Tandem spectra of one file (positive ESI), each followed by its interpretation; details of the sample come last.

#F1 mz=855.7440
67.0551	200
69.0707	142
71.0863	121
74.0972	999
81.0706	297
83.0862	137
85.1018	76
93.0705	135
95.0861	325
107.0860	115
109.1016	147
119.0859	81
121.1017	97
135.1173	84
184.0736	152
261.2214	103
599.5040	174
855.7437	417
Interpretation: Low-mass fragments fit 135.1173 C10H15+, 121.1017 C9H13+, 119.0859 C9H11+, 109.1016 C8H13+, 107.0860 C8H11+, 95.0861 C7H11+, 93.0705 C7H9+, 85.1018 C6H13+, 83.0862 C6H11+, 81.0706 C6H9+, 74.0972 C4H12N+, 71.0863 C5H11+, 69.0707 C5H9+, 67.0551 C5H7+. Formula: undetermined. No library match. Eluted at 974 s.

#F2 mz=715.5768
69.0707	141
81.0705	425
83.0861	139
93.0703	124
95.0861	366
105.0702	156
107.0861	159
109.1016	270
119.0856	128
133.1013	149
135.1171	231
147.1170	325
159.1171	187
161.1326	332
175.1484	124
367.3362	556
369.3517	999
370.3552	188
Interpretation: Ion formula probably C47H80KO2+. (p = 0.52). Eluted at 972 s.
Annotated peaks: 369.3517 = C27H45+; 367.3362 = C27H43+; 175.1484 = C13H19+; 161.1326 = C12H17+; 159.1171 = C12H15+; 147.1170 = C11H15+; 135.1171 = C10H15+; 133.1013 = C10H13+; 119.0856 = C9H11+; 109.1016 = C8H13+; 107.0861 = C8H11+; 105.0702 = C8H9+; 95.0861 = C7H11+; 93.0703 = C7H9+; 83.0861 = C6H11+; 81.0705 = C6H9+; 69.0707 = C5H9+

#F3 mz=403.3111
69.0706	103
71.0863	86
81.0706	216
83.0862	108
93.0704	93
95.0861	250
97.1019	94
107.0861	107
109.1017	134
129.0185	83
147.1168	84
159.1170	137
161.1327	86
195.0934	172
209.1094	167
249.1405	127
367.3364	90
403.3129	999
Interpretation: Mass differences fit HCl to 367.3364. Low-mass fragments fit 161.1327 C12H17+, 159.1170 C12H15+, 109.1017 C8H13+, 107.0861 C8H11+, 97.1019 C7H13+, 95.0861 C7H11+, 93.0704 C7H9+, 83.0862 C6H11+, 81.0706 C6H9+, 71.0863 C5H11+, 69.0706 C5H9+. Candidate ion formulas, none certain: C28H39N2+, score 0.38. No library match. Eluted at 972 s.

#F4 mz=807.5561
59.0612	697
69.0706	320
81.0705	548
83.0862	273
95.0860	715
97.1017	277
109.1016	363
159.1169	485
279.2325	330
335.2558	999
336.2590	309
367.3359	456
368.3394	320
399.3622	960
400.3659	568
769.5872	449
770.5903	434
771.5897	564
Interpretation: Low-mass fragments fit 109.1016 C8H13+, 97.1017 C7H13+, 95.0860 C7H11+, 83.0862 C6H11+, 81.0705 C6H9+, 69.0706 C5H9+, 59.0612 C2H7N2+. Formula: undetermined. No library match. Eluted at 972 s.

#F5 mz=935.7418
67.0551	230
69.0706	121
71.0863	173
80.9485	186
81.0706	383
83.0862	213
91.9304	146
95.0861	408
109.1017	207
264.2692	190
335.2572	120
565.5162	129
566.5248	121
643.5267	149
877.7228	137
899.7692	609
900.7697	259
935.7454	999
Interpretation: Mass differences fit HCl to 899.7692. Low-mass fragments fit 109.1017 C8H13+, 95.0861 C7H11+, 83.0862 C6H11+, 81.0706 C6H9+, 71.0863 C5H11+, 69.0706 C5H9+, 67.0551 C5H7+. Formula: undetermined. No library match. Eluted at 975 s.

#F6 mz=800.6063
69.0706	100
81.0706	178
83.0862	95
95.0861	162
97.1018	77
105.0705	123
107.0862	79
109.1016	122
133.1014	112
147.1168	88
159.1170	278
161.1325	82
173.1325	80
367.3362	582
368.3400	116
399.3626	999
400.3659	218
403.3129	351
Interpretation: Low-mass fragments fit 159.1170 C12H15+, 133.1014 C10H13+, 109.1016 C8H13+, 107.0862 C8H11+, 105.0705 C8H9+, 97.1018 C7H13+, 95.0861 C7H11+, 83.0862 C6H11+, 81.0706 C6H9+, 69.0706 C5H9+. Formula: undetermined. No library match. Eluted at 973 s.

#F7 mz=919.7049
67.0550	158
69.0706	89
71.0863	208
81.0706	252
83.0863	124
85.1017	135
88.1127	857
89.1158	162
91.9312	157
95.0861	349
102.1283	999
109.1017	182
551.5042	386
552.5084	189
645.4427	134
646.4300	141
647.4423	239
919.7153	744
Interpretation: Low-mass fragments fit 109.1017 C8H13+, 102.1283 C6H16N+, 95.0861 C7H11+, 88.1127 C5H14N+, 85.1017 C6H13+, 83.0863 C6H11+, 81.0706 C6H9+, 71.0863 C5H11+, 69.0706 C5H9+, 67.0550 C5H7+. Formula: undetermined. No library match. Eluted at 976 s.

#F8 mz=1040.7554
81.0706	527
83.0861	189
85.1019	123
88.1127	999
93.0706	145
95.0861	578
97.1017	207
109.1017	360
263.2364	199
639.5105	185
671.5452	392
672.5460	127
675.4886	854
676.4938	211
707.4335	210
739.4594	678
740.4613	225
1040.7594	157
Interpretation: Low-mass fragments fit 109.1017 C8H13+, 97.1017 C7H13+, 95.0861 C7H11+, 93.0706 C7H9+, 88.1127 C5H14N+, 85.1019 C6H13+, 83.0861 C6H11+, 81.0706 C6H9+. Formula: undetermined. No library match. Eluted at 971 s.

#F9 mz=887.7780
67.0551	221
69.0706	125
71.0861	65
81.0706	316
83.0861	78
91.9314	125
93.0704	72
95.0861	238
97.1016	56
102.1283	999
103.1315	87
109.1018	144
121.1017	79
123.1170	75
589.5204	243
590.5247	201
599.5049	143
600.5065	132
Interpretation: Ion formula probably C55H103N2O6+. Another ion of the same compound would help confirm this. (p = 0.69). Eluted at 976 s.
Annotated peaks: 123.1170 = C9H15+; 121.1017 = C9H13+; 109.1018 = C8H13+; 102.1283 = C6H16N+; 97.1016 = C7H13+; 95.0861 = C7H11+; 93.0704 = C7H9+; 83.0861 = C6H11+; 81.0706 = C6H9+; 71.0861 = C5H11+; 69.0706 = C5H9+; 67.0551 = C5H7+

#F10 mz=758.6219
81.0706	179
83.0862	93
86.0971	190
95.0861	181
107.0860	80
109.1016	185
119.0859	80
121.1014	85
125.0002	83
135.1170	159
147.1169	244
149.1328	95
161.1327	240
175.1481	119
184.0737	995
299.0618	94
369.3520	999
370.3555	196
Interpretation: Low-mass fragments fit 161.1327 C12H17+, 149.1328 C11H17+, 135.1170 C10H15+, 121.1014 C9H13+, 119.0859 C9H11+, 109.1016 C8H13+, 107.0860 C8H11+, 95.0861 C7H11+, 86.0971 C5H12N+, 83.0862 C6H11+, 81.0706 C6H9+. Formula: undetermined. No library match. Eluted at 977 s.

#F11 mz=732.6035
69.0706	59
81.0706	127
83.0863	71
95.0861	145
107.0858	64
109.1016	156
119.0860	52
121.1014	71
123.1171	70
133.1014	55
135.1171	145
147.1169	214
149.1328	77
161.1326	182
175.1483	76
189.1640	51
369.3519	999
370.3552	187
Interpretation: Low-mass fragments fit 149.1328 C11H17+, 147.1169 C11H15+, 135.1171 C10H15+, 133.1014 C10H13+, 123.1171 C9H15+, 121.1014 C9H13+, 119.0860 C9H11+, 109.1016 C8H13+, 107.0858 C8H11+, 95.0861 C7H11+, 83.0863 C6H11+, 81.0706 C6H9+, 69.0706 C5H9+. Formula: undetermined. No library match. Eluted at 976 s.

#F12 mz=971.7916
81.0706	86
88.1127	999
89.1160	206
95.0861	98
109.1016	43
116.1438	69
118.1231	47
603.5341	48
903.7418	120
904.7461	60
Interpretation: Low-mass fragments fit 116.1438 C7H18N+, 95.0861 C7H11+, 88.1127 C5H14N+, 81.0706 C6H9+. Formula: undetermined. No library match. Eluted at 975 s.

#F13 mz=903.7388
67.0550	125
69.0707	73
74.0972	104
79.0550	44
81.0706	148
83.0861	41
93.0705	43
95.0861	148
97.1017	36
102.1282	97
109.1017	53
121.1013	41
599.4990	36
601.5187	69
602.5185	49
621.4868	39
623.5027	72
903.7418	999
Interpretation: Ion C57H100NaO6+, likely [M+Na]+ of C57H100O6; structure open. (p = 0.70). Eluted at 973 s.
Annotated peaks: 903.7418 = C57H100NaO6+ precursor; 599.4990 = C37H68NaO4+; 121.1013 = C9H13+; 109.1017 = C8H13+; 97.1017 = C7H13+; 95.0861 = C7H11+; 93.0705 = C7H9+; 83.0861 = C6H11+; 81.0706 = C6H9+; 79.0550 = C6H7+; 69.0707 = C5H9+; 67.0550 = C5H7+

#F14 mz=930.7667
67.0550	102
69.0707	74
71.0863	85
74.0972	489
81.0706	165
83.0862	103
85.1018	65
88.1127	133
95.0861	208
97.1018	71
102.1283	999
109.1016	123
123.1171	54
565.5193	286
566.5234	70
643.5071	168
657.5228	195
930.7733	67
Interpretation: Ion formula probably C59H102NaO6+. The selected precursor is its M+1 isotope peak. Eluted at 975 s.

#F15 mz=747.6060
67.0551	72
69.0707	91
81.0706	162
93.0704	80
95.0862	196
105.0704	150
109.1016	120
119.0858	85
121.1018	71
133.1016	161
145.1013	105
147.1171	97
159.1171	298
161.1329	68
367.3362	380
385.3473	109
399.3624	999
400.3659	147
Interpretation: Low-mass fragments fit 161.1329 C12H17+, 159.1171 C12H15+, 147.1171 C11H15+, 145.1013 C11H13+, 133.1016 C10H13+, 121.1018 C9H13+, 119.0858 C9H11+, 109.1016 C8H13+, 105.0704 C8H9+, 95.0862 C7H11+, 93.0704 C7H9+, 81.0706 C6H9+, 69.0707 C5H9+, 67.0551 C5H7+. Candidate ion formulas, none certain: C53H79O2+, score 0.21; C41H83N2O9+, score 0.12. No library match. Eluted at 974 s.

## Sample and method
Species: Homo sapiens
MS platform: Q-Exactive
Preparation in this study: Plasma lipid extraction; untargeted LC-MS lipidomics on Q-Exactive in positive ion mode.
Material: plasma
Method: positive mode LC-MS, Q-Exactive
Clinical group: normal control
Dataset: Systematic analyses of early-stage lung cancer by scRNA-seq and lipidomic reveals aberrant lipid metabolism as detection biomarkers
